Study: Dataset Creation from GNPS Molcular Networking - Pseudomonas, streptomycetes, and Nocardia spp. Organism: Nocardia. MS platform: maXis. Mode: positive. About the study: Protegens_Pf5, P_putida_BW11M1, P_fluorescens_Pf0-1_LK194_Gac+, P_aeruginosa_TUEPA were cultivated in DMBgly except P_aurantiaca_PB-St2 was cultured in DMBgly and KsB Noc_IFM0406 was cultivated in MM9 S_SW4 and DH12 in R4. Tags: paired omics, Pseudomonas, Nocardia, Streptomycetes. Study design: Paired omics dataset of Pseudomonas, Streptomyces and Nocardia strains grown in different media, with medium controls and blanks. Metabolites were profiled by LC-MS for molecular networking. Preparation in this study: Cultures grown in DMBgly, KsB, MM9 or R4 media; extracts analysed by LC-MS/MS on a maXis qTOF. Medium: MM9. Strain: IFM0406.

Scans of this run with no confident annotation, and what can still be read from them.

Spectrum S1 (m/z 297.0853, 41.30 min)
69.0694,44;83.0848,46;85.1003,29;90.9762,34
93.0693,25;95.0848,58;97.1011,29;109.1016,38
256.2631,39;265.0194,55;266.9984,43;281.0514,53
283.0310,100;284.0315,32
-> By mass alone: 85.1003 C6H13+, 83.0848 C6H11+, 69.0694 C5H9+.

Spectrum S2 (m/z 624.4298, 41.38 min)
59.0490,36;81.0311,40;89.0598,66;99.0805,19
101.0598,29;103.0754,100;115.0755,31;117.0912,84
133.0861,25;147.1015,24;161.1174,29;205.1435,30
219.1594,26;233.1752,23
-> Tentative formulas, best first: C31H63NO9P+, score 0.55; C33H58N3O8+, score 0.14. Under C31H63NO9P+: fragment formulas: 233.1752 C12H25O4+, 219.1594 C11H23O4+, 205.1435 C10H21O4+, 161.1174 C8H17O3+, 147.1015 C7H15O3+, 117.0912 C6H13O2+, 115.0755 C6H11O2+, 103.0754 C5H11O2+, 101.0598 C5H9O2+, 99.0805 C6H11O+, 59.0490 C3H7O+.

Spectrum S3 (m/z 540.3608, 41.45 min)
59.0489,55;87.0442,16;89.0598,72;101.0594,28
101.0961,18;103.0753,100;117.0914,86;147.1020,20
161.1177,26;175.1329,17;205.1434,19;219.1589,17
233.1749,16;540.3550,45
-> By mass alone: 89.0598 C4H9O2+, 87.0442 C4H7O2+, 59.0489 C3H7O+. Often a marker: 89.0598 (polyethylene glycol unit); isomers are possible. Tentative formulas, best first: C29H50NO8+, score 0.10.

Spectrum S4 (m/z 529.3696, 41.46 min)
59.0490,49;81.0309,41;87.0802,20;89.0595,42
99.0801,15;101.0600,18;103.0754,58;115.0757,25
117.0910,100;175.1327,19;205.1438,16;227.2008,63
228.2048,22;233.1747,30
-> By mass alone: 89.0595 C4H9O2+, 59.0490 C3H7O+. Often a marker: 89.0595 (polyethylene glycol unit); isomers are possible.

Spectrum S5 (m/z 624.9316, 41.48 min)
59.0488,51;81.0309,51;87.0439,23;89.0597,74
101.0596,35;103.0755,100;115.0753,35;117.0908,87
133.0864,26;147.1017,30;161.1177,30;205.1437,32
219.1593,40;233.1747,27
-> By mass alone: 89.0597 C4H9O2+, 87.0439 C4H7O2+, 59.0488 C3H7O+. Often a marker: 89.0597 (polyethylene glycol unit); isomers are possible.

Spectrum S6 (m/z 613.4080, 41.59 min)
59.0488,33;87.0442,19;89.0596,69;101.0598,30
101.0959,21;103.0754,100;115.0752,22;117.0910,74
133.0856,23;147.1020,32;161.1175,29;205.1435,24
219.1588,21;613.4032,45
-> By mass alone: 89.0596 C4H9O2+, 87.0442 C4H7O2+, 59.0488 C3H7O+. Often a marker: 89.0596 (polyethylene glycol unit); isomers are possible.

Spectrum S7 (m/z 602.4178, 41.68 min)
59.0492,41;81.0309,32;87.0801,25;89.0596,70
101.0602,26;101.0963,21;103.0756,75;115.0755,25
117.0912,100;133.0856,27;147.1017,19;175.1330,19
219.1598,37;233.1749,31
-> By mass alone: 89.0596 C4H9O2+, 59.0492 C3H7O+. Often a marker: 89.0596 (polyethylene glycol unit); isomers are possible. Tentative formulas, best first: C30H62NNaO7P+, score 0.14.

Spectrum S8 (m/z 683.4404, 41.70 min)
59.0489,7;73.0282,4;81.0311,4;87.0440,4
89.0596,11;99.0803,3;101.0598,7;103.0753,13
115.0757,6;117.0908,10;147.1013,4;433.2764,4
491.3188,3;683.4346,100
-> Ion formula probably C35H64NaO11+. Another ion of the same compound would help confirm this.
Annotated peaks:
59.0489: C3H7O+
73.0282: C3H5O2+
81.0311: C3H6NaO+
87.0440: C4H7O2+
89.0596: C4H9O2+
99.0803: C6H11O+
101.0598: C5H9O2+
103.0753: C5H11O2+
115.0757: C6H11O2+
117.0908: C6H13O2+
147.1013: C7H15O3+
433.2764: C20H42NaO8+
683.4346: C35H64NaO11+ precursor

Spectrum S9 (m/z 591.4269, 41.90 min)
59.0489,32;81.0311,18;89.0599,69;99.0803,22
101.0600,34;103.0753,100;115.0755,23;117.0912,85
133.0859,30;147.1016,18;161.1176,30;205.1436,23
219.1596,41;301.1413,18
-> By mass alone: 89.0599 C4H9O2+, 59.0489 C3H7O+. Often a marker: 89.0599 (polyethylene glycol unit); isomers are possible. Tentative formulas, best first: C33H60NaO7+, score 0.13; C30H59N2O9+, score 0.12.

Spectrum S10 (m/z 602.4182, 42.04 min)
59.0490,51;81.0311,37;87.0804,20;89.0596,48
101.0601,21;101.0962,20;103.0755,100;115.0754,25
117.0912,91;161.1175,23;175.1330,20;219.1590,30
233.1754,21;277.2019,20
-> By mass alone: 89.0596 C4H9O2+, 59.0490 C3H7O+. Often a marker: 89.0596 (polyethylene glycol unit); isomers are possible.

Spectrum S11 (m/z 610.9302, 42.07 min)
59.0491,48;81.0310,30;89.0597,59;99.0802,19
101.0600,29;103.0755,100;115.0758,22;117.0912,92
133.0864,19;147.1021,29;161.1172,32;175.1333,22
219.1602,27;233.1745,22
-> By mass alone: 147.1021 C7H15O3+, 89.0597 C4H9O2+, 59.0491 C3H7O+. Often a marker: 89.0597 (polyethylene glycol unit); isomers are possible.

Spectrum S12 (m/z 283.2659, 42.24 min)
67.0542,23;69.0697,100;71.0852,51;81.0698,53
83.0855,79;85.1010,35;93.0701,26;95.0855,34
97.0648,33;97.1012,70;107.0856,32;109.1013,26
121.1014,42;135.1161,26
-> The ion is C18H35O2+.
Annotated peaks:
67.0542: C5H7+
69.0697: C5H9+
71.0852: C5H11+
81.0698: C6H9+
83.0855: C6H11+
85.1010: C6H13+
93.0701: C7H9+
95.0855: C7H11+
97.0648: C6H9O+
97.1012: C7H13+
107.0856: C8H11+
109.1013: C8H13+
121.1014: C9H13+
135.1161: C10H15+

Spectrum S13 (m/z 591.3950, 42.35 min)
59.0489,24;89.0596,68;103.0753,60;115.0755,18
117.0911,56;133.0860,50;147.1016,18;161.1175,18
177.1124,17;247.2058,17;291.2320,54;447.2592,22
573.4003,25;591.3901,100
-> By mass alone: 89.0596 C4H9O2+, 59.0489 C3H7O+. Often a marker: 89.0596 (polyethylene glycol unit); isomers are possible. Tentative formulas, best first: C34H55O8+, score 0.39.

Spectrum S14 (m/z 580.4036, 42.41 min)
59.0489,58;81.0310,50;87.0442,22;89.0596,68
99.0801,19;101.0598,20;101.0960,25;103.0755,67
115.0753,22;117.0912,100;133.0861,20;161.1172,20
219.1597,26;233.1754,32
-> By mass alone: 89.0596 C4H9O2+, 87.0442 C4H7O2+, 59.0489 C3H7O+. Often a marker: 89.0596 (polyethylene glycol unit); isomers are possible. Tentative formulas, best first: C31H54N3O7+, score 0.33.

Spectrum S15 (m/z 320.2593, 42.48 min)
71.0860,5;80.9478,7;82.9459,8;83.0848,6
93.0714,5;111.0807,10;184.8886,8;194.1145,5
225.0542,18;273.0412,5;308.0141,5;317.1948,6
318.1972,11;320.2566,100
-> Ion formula probably C18H35NNaO2+. Another ion of the same compound would help confirm this.

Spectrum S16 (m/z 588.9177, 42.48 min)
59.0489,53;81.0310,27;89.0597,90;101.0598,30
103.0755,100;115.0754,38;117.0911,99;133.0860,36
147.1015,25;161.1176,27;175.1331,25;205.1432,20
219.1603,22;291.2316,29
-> By mass alone: 89.0597 C4H9O2+, 59.0489 C3H7O+. Often a marker: 89.0597 (polyethylene glycol unit); isomers are possible.

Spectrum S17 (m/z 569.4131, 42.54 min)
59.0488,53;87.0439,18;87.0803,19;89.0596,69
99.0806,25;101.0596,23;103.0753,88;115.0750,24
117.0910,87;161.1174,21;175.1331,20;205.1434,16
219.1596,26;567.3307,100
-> By mass alone: 89.0596 C4H9O2+, 87.0439 C4H7O2+, 59.0488 C3H7O+. Often a marker: 89.0596 (polyethylene glycol unit); isomers are possible.

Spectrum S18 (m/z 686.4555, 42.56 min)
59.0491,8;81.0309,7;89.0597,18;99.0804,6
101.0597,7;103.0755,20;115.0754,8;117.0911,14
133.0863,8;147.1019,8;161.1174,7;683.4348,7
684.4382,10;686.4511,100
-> Ion formula probably C36H64NO11+. This spectrum alone may not be enough to confirm it.
Annotated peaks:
59.0491: C3H7O+
89.0597: C4H9O2+
99.0804: C6H11O+
101.0597: C5H9O2+
103.0755: C5H11O2+
115.0754: C6H11O2+
117.0911: C6H13O2+
133.0863: C6H13O3+
147.1019: C7H15O3+
161.1174: C8H17O3+
686.4511: C36H64NO11+ precursor

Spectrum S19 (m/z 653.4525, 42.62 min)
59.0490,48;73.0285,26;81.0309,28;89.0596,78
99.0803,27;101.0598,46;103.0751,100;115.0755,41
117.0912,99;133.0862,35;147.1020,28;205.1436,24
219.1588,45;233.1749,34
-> By mass alone: 89.0596 C4H9O2+, 73.0285 C3H5O2+, 59.0490 C3H7O+. Often a marker: 89.0596 (polyethylene glycol unit); isomers are possible. Tentative formulas, best first: C33H65O12+, score 0.14.

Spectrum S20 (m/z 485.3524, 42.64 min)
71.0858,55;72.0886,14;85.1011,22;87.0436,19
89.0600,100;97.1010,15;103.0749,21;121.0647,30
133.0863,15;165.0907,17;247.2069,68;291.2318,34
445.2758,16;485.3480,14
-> Ion C27H49O7+, likely [M+H]+ of C27H48O7; structure open.
Annotated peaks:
71.0858: C5H11+
85.1011: C6H13+
87.0436: C4H7O2+
97.1010: C7H13+
103.0749: C5H11O2+
121.0647: C8H9O+
165.0907: C10H13O2+
247.2069: C17H27O+
291.2318: C19H31O2+
485.3480: C27H49O7+ precursor
Candidates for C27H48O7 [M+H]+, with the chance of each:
CCCCCCCCCc1ccc(OCCOCCOCCOCCOCCOCCO)cc1 (0.38)
CCCCCCCCCc1ccccc1OCCOCCOCCOCCOCCOCCO (0.12)
something else (0.50)

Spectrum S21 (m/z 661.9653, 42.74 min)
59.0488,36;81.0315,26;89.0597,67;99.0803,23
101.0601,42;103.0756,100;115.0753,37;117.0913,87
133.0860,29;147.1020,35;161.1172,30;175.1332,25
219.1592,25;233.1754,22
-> By mass alone: 89.0597 C4H9O2+, 59.0488 C3H7O+. Often a marker: 89.0597 (polyethylene glycol unit); isomers are possible.

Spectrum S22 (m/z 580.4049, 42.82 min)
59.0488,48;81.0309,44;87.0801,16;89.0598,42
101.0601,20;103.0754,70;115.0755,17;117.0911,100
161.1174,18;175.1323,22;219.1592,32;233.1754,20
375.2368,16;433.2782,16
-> By mass alone: 89.0598 C4H9O2+, 59.0488 C3H7O+. Often a marker: 89.0598 (polyethylene glycol unit); isomers are possible. Tentative formulas, best first: C29H59NO8P+, score 0.37; C31H54N3O7+, score 0.13.

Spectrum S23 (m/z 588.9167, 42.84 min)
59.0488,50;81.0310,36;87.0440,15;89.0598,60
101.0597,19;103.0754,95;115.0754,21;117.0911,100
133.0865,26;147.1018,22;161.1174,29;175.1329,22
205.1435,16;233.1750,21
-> By mass alone: 133.0865 C6H13O3+, 89.0598 C4H9O2+, 87.0440 C4H7O2+, 59.0488 C3H7O+. Often a marker: 133.0865 (polyethylene glycol unit), 89.0598 (polyethylene glycol unit); isomers are possible.

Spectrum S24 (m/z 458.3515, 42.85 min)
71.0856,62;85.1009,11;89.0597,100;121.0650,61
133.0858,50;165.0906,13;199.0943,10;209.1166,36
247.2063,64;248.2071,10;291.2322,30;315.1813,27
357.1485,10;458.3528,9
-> [M+NH4]+ of C25H44O6; a weak lead is CCCCCCCCCc1ccc(OCCOCCOCCOCCOCCO)cc1 or something close to it.
Annotated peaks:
71.0856: C5H11+
85.1009: C6H13+
121.0650: C8H9O+
165.0906: C10H13O2+
209.1166: C12H17O3+
247.2063: C17H27O+
315.1813: C16H27O6+
458.3528: C25H48NO6+ precursor
Candidates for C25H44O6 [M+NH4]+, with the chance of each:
CCCCCCCCCc1ccc(OCCOCCOCCOCCOCCO)cc1 (0.17)
CCCCCCC(C)(C)c1ccc(OCCOCCOCCOCCOCCO)cc1 (0.13)
something else (0.70)

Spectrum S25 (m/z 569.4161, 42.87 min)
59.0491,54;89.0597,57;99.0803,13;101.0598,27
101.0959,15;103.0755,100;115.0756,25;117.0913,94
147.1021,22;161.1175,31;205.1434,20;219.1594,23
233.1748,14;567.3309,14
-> By mass alone: 147.1021 C7H15O3+, 89.0597 C4H9O2+, 59.0491 C3H7O+. Often a marker: 89.0597 (polyethylene glycol unit); isomers are possible.

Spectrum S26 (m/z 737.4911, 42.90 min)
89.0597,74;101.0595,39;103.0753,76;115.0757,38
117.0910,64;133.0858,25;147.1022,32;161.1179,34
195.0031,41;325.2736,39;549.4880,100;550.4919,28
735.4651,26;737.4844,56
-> By mass alone: 161.1179 C8H17O3+, 147.1022 C7H15O3+, 89.0597 C4H9O2+. Often a marker: 89.0597 (polyethylene glycol unit); isomers are possible. Tentative formulas, best first: C41H69O11+, score 0.31.

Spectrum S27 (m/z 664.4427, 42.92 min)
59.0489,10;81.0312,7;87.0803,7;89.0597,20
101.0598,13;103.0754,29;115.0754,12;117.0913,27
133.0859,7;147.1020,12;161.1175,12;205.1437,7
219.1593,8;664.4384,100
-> By mass alone: 89.0597 C4H9O2+, 59.0489 C3H7O+. Often a marker: 89.0597 (polyethylene glycol unit); isomers are possible.

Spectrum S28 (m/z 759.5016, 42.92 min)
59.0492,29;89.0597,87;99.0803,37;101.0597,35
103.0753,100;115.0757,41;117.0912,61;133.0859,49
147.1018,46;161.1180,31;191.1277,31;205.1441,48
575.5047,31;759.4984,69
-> By mass alone: 161.1180 C8H17O3+, 89.0597 C4H9O2+, 59.0492 C3H7O+. Often a marker: 89.0597 (polyethylene glycol unit); isomers are possible.

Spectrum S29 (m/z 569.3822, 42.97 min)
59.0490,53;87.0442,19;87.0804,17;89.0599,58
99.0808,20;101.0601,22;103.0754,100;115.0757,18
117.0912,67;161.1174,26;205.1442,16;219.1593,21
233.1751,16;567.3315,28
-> By mass alone: 89.0599 C4H9O2+, 87.0442 C4H7O2+, 59.0490 C3H7O+. Often a marker: 89.0599 (polyethylene glycol unit); isomers are possible.
